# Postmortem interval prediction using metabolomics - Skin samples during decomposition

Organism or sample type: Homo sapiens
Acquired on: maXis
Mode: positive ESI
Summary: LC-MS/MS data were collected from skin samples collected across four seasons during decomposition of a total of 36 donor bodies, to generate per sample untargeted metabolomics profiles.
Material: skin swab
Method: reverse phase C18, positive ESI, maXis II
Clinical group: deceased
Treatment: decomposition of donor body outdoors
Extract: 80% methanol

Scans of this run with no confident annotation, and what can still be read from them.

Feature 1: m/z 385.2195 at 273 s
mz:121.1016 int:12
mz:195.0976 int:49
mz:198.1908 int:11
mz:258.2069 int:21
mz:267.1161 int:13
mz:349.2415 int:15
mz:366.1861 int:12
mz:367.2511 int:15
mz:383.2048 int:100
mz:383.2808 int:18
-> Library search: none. No formula scored well. Losses from the precursor: HCl to 349.2415. Fragments with one fitting formula: 121.1016 C9H13+.

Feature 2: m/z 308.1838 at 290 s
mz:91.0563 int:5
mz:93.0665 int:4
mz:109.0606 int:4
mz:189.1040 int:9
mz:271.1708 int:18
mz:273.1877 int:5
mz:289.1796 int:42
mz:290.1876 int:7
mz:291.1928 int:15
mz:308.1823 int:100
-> Best ion formula, uncertain: C15H27NNaO4+. Another ion of the same compound would help confirm this.

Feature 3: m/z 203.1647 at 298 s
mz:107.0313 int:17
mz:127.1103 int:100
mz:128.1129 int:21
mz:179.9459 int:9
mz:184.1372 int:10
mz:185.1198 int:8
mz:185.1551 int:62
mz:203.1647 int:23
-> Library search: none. Formula candidates: C11H23O3+ (50% of fragment height). The first would be C11H22O3 as [M+H]+. Under C11H23O3+: assigned ions: 185.1551 C11H21O2+, 127.1103 C8H15O+. Losses from the precursor: H2O to 185.1551.
